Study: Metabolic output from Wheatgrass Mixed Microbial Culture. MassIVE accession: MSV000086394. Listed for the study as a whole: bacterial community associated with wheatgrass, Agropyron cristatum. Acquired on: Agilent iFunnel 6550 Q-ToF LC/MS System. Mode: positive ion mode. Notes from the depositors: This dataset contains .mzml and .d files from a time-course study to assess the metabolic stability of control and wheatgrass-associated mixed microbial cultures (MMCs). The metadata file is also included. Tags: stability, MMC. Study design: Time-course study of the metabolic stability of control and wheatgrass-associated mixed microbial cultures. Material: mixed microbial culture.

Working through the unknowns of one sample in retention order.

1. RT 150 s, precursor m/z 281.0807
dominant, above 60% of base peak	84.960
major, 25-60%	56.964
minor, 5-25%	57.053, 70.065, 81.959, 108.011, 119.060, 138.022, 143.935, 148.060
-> Low-mass fragments fit 119.060 C7H7N2+, 70.065 C4H8N+. Possible markers: 70.065 (proline immonium). Formula: undetermined. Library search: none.

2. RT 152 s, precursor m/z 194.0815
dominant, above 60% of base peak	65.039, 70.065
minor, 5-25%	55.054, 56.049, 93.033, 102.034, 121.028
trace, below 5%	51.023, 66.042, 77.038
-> C10H12NO3+; most likely C10H11NO3 as [M+H]+. No structure assigned. (p = 0.78).
Peak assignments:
  55.054 C4H7+ (C6H5NO3 lost)
  56.049 C3H6N+ (C7H6O3 lost)
  65.039 C5H5+ (C5H7NO3 lost)
  70.065 C4H8N+ (C6H4O3 lost)
  93.033 C6H5O+ (C4H7NO2 lost)
  102.034 C7H4N+ (C3H8O3 lost)
  121.028 C7H5O2+ (C3H7NO lost)

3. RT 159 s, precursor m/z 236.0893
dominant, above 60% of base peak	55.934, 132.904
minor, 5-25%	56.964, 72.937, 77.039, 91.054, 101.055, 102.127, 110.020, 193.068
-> Low-mass fragments fit 91.054 C7H7+, 77.039 C6H5+. Formula: undetermined. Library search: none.

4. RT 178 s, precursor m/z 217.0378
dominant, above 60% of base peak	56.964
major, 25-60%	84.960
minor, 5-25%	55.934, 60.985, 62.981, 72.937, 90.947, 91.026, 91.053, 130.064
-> Formula: undetermined. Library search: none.

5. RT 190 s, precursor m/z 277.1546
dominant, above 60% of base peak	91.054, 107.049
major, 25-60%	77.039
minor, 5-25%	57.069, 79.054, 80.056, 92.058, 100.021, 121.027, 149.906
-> Likely Cyclo(Tyr-Leu), CC(C)CC1NC(=O)C(Cc2ccc(O)cc2)NC1=O or a close isomer (C15H20N2O3, [M+H]+). (p = 0.71).
Chance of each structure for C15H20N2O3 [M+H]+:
  Cyclo(Tyr-Leu), CC(C)CC1NC(=O)C(Cc2ccc(O)cc2)NC1=O 0.71
  none of these 0.29
Peak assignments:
  57.069 C4H9+
  77.039 C6H5+
  79.054 C6H7+ (C9H14N2O3 lost)
  91.054 C7H7+ (C8H14N2O3 lost)
  107.049 C7H7O+ (C8H14N2O2 lost)

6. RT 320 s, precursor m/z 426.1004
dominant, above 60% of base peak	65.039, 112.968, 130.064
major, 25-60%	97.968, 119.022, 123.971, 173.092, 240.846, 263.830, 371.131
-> Low-mass fragments fit 65.039 C5H5+. Formula: undetermined. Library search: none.

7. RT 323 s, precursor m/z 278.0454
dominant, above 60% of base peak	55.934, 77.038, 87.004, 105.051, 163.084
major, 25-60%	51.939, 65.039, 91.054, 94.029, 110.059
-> Low-mass fragments fit 94.029 C5H4NO+, 77.038 C6H5+, 65.039 C5H5+. Formula: undetermined. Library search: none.

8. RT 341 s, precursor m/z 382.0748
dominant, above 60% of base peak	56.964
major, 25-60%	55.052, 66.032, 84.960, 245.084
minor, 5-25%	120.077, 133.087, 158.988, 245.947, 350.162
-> Formula: undetermined. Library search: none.

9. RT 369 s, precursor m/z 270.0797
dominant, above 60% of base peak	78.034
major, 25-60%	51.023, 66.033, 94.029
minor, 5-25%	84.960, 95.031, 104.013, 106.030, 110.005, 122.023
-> Ranked ion formulas (unconfirmed): C12H16NO4S+ (score 0.56, explains 69%). Top candidate: [M+H]+ of C12H15NO4S. Assuming C12H16NO4S+: assigned ions: 122.023 C6H4NO2+, 110.005 C5H4NS+, 106.030 C6H4NO+, 94.029 C5H4NO+, 78.034 C5H4N+, 66.033 C4H4N+, 51.023 C4H3+. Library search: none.

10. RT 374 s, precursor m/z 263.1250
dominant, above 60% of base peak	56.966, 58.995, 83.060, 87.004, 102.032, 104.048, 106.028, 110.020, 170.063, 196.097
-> Low-mass fragments fit 83.060 C4H7N2+. Formula: undetermined. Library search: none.

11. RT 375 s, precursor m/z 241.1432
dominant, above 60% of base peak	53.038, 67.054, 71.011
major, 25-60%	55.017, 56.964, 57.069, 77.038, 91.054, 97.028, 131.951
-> Best ion formula, uncertain: C13H21O4+. (p = 0.59).
Peak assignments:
  53.038 C4H5+ (C9H16O4 lost)
  55.017 C3H3O+ (C10H18O3 lost)
  57.069 C4H9+ (C9H12O4 lost)
  67.054 C5H7+ (C8H14O4 lost)
  77.038 C6H5+ (C7H16O4 lost)
  91.054 C7H7+ (C6H14O4 lost)
  97.028 C5H5O2+ (C8H16O2 lost)

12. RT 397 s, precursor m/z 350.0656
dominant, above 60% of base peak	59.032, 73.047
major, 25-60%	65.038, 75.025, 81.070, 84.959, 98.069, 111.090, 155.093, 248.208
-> Low-mass fragments fit 81.070 C6H9+, 65.038 C5H5+. Formula: undetermined. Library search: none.

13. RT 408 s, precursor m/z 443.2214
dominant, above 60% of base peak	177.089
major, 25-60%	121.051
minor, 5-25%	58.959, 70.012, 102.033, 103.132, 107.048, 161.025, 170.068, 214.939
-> Low-mass fragments fit 121.051 C5H5N4+, 102.033 C7H4N+. Formula: undetermined. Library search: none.

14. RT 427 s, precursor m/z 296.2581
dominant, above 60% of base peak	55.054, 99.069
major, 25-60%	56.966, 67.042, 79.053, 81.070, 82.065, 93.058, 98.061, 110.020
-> Composition C18H34NO2+; not identified further. Much of the strong signal is not assigned to this ion.

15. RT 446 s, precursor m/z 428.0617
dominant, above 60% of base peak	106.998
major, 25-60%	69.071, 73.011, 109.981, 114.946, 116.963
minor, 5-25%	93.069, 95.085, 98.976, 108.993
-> Low-mass fragments fit 95.085 C7H11+. Formula: undetermined. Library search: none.

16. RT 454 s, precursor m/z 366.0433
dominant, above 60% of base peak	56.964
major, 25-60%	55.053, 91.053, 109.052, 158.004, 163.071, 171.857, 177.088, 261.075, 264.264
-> Low-mass fragments fit 55.053 C4H7+. Formula: undetermined. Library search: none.

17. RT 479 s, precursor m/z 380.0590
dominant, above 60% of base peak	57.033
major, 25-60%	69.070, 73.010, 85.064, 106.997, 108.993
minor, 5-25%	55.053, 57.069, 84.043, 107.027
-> Low-mass fragments fit 69.070 C5H9+, 57.033 C3H5O+, 55.053 C4H7+. Formula: undetermined. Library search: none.

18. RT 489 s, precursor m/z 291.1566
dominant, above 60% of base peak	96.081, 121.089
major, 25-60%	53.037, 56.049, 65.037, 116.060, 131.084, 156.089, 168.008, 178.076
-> Low-mass fragments fit 96.081 C6H10N+, 56.049 C3H6N+. Formula: undetermined. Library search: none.

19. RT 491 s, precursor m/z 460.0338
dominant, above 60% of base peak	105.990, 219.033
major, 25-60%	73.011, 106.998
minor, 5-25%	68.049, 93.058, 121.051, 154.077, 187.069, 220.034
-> Low-mass fragments fit 121.051 C5H5N4+, 68.049 C4H6N+. Formula: undetermined. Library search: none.

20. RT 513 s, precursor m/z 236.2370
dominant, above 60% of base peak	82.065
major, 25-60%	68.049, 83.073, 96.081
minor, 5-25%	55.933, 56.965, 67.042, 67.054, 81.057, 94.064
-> C16H30N+; most likely C16H29N as [M+H]+. No structure assigned. (p = 0.80).
Chance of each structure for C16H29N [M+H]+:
  CCCCCCC=CCCCC1CCN=C1C (in silico) 0.12
  none of these 0.88
Peak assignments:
  67.054 C5H7+ (C11H23N lost)
  68.049 C4H6N+ (C12H24 lost)
  82.065 C5H8N+ (C11H22 lost)
  96.081 C6H10N+ (C10H20 lost)

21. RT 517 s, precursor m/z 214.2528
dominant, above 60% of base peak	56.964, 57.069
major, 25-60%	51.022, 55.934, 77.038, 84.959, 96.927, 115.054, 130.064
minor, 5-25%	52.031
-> Best ion formula, uncertain: C14H32N+. Much of the strong signal is not assigned to this ion.

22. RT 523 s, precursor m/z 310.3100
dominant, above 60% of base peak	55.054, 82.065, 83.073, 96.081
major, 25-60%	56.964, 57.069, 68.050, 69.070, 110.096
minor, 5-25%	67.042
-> C20H40NO+; most likely C20H39NO as [M+H]+. No structure assigned. (p = 0.88).
Peak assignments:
  55.054 C4H7+
  68.050 C4H6N+
  69.070 C5H9+
  82.065 C5H8N+
  96.081 C6H10N+
  110.096 C7H12N+

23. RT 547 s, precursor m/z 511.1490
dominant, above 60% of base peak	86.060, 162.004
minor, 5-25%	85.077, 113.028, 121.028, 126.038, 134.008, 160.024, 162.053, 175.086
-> Low-mass fragments fit 86.060 C4H8NO+, 85.077 C4H9N2+. Formula: undetermined. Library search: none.

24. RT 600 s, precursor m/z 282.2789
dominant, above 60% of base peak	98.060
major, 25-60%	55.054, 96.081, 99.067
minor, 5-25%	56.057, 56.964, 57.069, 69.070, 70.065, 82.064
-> C18H36NO+; most likely C18H35NO as [M+H]+. No structure assigned. (p = 0.90).
Peak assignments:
  55.054 C4H7+
  57.069 C4H9+
  69.070 C5H9+
  70.065 C4H8N+
  82.064 C5H8N+
  96.081 C6H10N+ (C12H26O lost)
  98.060 C5H8NO+ (C13H28 lost)

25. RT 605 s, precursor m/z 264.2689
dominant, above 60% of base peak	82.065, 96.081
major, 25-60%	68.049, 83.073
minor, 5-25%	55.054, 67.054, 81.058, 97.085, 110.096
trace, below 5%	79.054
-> C18H34N+; most likely C18H33N as [M+H]+. No structure assigned. (p = 0.79).
Peak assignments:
  55.054 C4H7+
  67.054 C5H7+ (C13H27N lost)
  68.049 C4H6N+ (C14H28 lost)
  79.054 C6H7+ (C12H27N lost)
  82.065 C5H8N+ (C13H26 lost)
  96.081 C6H10N+ (C12H24 lost)
  110.096 C7H12N+ (C11H22 lost)

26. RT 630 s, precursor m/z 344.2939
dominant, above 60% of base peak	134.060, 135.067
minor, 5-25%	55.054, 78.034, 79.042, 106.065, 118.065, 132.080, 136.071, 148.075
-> Best ion formula, uncertain: C23H38NO+. (p = 0.50).
Chance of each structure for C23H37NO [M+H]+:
  CCCCCCCCC=CCCCCCCCC(=O)c1cccnc1 (in silico) 0.19
  none of these 0.81
Peak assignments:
  55.054 C4H7+
  78.034 C5H4N+
  79.042 C5H5N+•
  106.065 C7H8N+
  118.065 C8H8N+
  132.080 C9H10N+
  134.060 C8H8NO+
  135.067 C8H9NO+•
  148.075 C9H10NO+ (C14H28 lost)

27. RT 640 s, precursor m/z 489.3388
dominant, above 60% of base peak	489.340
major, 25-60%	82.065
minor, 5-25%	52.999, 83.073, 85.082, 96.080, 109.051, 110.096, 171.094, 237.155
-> Low-mass fragments fit 110.096 C7H12N+, 96.080 C6H10N+, 82.065 C5H8N+. Formula: undetermined. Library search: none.

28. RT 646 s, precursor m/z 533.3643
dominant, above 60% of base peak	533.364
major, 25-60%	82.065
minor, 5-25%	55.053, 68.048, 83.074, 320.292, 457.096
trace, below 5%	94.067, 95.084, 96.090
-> Low-mass fragments fit 82.065 C5H8N+, 55.053 C4H7+. Formula: undetermined. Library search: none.

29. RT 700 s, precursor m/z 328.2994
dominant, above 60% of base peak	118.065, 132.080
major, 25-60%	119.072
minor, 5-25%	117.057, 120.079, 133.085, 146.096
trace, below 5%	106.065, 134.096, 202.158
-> Best ion formula, uncertain: C23H38N+. (p = 0.88).
Peak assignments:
  118.065 C8H8N+
  119.072 C8H9N+•
  132.080 C9H10N+ (C14H28 lost)
  146.096 C10H12N+ (C13H26 lost)

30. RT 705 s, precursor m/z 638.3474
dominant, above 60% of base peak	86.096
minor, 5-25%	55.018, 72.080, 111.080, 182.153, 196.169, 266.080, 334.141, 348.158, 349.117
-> Low-mass fragments fit 111.080 C7H11O+, 86.096 C5H12N+, 72.080 C4H10N+, 55.018 C3H3O+. Possible markers: 86.096 (leucine or isoleucine immonium). Ranked ion formulas (unconfirmed): C40H48NO6+ (score 0.37, explains 88%). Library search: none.

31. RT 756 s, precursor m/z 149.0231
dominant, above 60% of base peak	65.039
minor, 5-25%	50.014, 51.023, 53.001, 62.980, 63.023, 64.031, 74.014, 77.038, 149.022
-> Composition C8H5O3+; not identified further. This scan alone may not settle the call. (p = 0.98).
Peak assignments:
  50.014 C4H2+•
  51.023 C4H3+ (C4H2O3 lost)
  53.001 C3HO+ (C5H4O2 lost)
  63.023 C5H3+ (C3H2O3 lost)
  65.039 C5H5+ (C3O3 lost)
  77.038 C6H5+ (C2O3 lost)
  149.022 C8H5O3+ (precursor)

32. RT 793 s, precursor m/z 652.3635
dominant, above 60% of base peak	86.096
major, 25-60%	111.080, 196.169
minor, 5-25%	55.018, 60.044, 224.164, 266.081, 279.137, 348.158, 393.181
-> Low-mass fragments fit 111.080 C7H11O+, 86.096 C5H12N+, 60.044 C2H6NO+, 55.018 C3H3O+. Possible markers: 86.096 (leucine or isoleucine immonium). Formula: undetermined. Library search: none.

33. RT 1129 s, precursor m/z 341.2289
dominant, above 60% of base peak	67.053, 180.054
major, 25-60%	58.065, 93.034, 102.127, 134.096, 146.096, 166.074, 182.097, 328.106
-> Low-mass fragments fit 146.096 C10H12N+, 134.096 C9H12N+, 102.127 C6H16N+, 93.034 C6H5O+, 58.065 C3H8N+. Formula: undetermined. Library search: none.

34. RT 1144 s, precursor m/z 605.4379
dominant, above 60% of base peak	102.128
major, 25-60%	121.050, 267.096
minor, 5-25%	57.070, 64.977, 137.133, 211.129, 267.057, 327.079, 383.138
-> Low-mass fragments fit 137.133 C10H17+, 102.128 C6H16N+, 57.070 C4H9+. Formula: undetermined. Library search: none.

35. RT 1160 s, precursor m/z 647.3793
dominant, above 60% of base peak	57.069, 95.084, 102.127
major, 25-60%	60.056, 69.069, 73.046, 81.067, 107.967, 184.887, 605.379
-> Low-mass fragments fit 102.127 C6H16N+. Formula: undetermined. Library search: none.

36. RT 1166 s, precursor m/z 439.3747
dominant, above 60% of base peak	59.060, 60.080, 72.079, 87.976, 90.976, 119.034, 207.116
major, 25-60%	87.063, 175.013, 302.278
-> Low-mass fragments fit 59.060 C2H7N2+. Formula: undetermined. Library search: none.
